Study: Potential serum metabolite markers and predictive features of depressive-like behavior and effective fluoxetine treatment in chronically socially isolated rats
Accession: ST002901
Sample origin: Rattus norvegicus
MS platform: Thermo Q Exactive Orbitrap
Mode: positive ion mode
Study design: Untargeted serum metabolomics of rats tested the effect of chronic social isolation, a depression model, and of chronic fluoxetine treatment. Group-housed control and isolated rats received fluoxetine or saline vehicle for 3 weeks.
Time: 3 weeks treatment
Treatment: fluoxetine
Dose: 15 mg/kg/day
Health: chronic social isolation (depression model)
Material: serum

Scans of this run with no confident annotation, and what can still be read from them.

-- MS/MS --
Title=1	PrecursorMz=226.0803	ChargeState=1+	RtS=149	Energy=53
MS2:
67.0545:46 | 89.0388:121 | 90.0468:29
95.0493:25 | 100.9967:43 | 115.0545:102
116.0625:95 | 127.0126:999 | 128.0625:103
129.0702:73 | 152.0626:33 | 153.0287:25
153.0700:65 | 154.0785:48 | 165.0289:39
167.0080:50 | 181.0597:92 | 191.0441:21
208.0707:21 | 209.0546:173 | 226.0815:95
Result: Ion formula C12H15ClNO+; adduct and structure open. The selected precursor is its M+2 isotope peak.

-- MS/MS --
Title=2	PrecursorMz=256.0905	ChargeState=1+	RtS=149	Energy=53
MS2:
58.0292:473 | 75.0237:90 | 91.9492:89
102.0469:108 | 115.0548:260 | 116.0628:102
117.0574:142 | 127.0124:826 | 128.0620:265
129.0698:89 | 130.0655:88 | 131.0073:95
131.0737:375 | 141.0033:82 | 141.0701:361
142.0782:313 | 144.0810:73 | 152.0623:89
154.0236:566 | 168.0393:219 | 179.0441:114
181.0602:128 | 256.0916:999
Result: Ion C13H17ClNO2+, likely [M+H]+ of C13H16ClNO2; structure open. The selected precursor is its M+2 isotope peak.

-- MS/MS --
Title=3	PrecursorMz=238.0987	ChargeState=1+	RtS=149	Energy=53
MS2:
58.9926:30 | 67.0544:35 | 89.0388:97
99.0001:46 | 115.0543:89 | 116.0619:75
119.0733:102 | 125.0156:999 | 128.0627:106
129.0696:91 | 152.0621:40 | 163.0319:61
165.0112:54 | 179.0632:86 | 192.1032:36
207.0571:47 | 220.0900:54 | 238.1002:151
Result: Likely Ketamine, CNC1(c2ccccc2Cl)CCCCC1=O (C13H16ClNO, [M+H]+). Class: Benzene and substituted derivatives.
Assigned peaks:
89.0388 = C7H5+
99.0001 = C5H4Cl+
115.0543 = C9H7+
119.0733 = C8H9N+•
125.0156 = C7H6Cl+ chlorobenzyl
128.0627 = C10H8+•
129.0696 = C10H9+
163.0319 = C10H8Cl+ loss of C3H9NO
165.0112 = C9H6ClO+ loss of C4H11N
179.0632 = C11H12Cl+ loss of C2H5NO
207.0571 = C12H12ClO+ loss of CH5N
220.0900 = C13H15ClN+ loss of H2O
238.1002 = C13H17ClNO+ (precursor)
Ranked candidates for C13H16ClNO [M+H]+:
Ketamine, CNC1(c2ccccc2Cl)CCCCC1=O, p=0.85
1-(2-chlorophenyl)-2-methyliminocyclohexan-1-ol, CN=C1CCCCC1(O)c1ccccc1Cl, p=0.04
not listed, p=0.11

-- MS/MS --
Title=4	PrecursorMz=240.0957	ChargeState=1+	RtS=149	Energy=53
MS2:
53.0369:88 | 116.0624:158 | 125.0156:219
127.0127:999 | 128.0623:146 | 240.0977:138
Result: Ion formula C13H17ClNO+; adduct and structure open. The selected precursor is its M+2 isotope peak.

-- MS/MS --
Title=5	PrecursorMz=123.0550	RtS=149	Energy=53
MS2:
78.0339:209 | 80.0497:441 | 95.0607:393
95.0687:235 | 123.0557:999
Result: Ion C6H7N2O+, likely [M+H]+ of C6H6N2O; structure open.
Assigned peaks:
78.0339 = C5H4N+ loss of CH3NO
80.0497 = C5H6N+ loss of HNCO
95.0607 = C5H7N2+ loss of CO
123.0557 = C6H7N2O+ (precursor)
Ranked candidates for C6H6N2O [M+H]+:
Nicotinamide, NC(=O)c1cccnc1, p=0.34
not listed, p=0.66

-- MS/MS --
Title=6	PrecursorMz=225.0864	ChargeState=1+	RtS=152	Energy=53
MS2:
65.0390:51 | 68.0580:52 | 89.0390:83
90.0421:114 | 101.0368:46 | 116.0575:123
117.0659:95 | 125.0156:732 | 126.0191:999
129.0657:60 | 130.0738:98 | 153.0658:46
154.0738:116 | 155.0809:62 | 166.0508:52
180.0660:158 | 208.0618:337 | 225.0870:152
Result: Ion formula C12H15ClNO+; adduct and structure open. The selected precursor is its M+1 isotope peak.

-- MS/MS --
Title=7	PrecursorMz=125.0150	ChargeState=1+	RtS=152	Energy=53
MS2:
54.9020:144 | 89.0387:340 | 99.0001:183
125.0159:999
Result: Ion C7H6Cl+, likely [M+H]+ of C7H5Cl; structure open.
Assigned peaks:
89.0387 = C7H5+ loss of HCl
99.0001 = C5H4Cl+ loss of C2H2
125.0159 = C7H6Cl+ (precursor)

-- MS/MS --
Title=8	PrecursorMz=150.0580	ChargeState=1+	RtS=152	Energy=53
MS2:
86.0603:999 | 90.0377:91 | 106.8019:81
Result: Ion C5H12NO2S+, likely [M+H]+ of C5H11NO2S; structure open.
Assigned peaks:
86.0603 = C4H8NO+ loss of CH4OS
90.0377 = C3H8NS+ loss of C2H4O2

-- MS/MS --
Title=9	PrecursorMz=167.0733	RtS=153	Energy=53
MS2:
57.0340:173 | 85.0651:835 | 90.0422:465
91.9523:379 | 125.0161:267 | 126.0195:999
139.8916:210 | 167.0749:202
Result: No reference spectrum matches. No formula scored well.

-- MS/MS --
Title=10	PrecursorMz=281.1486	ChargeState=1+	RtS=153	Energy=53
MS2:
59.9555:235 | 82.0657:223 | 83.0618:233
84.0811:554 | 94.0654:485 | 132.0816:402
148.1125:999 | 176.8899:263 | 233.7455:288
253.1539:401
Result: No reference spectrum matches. Candidate ion formulas, none certain: C14H21N2O4+ 0.72. Assuming C14H21N2O4+: fragment formulas: 148.1125 C10H14N+, 132.0816 C9H10N+, 94.0654 C6H8N+, 84.0811 C5H10N+, 82.0657 C5H8N+.

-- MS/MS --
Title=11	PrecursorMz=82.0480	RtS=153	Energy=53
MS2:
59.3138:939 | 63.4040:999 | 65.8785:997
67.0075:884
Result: Ion formula C4H5N2+; adduct and structure open. The selected precursor is its M+1 isotope peak.

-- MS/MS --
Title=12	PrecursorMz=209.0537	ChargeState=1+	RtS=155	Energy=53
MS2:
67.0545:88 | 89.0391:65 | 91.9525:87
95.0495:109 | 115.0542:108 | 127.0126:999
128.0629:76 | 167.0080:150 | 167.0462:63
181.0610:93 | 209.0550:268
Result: Ion formula C12H12ClO+; adduct and structure open. The selected precursor is its M+2 isotope peak.

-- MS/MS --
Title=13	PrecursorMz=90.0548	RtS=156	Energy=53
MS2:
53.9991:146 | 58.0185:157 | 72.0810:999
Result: Ion formula probably C3H8NO2+. Much of the strong signal is not assigned to this ion.

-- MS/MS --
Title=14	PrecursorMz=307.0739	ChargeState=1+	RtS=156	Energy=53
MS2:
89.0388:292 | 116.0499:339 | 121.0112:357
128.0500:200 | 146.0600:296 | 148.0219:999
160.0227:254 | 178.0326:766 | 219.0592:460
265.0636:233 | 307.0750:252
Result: Ion formula probably C14H15N2O4S+. A better scan would help confirm this.
Assigned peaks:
89.0388 = C7H5+
116.0499 = C8H6N+
121.0112 = C7H5S+
128.0500 = C9H6N+
146.0600 = C9H8NO+
148.0219 = C8H6NS+
160.0227 = C9H6NS+
178.0326 = C9H8NOS+
219.0592 = C11H11N2OS+ loss of C3H4O3
307.0750 = C14H15N2O4S+ (precursor)

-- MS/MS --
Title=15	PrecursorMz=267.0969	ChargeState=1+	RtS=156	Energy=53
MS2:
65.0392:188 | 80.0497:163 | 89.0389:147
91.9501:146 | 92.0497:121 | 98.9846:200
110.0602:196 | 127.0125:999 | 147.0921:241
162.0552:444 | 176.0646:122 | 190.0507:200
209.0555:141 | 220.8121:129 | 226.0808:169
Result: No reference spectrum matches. No formula scored well. The spectrum may be mixed.
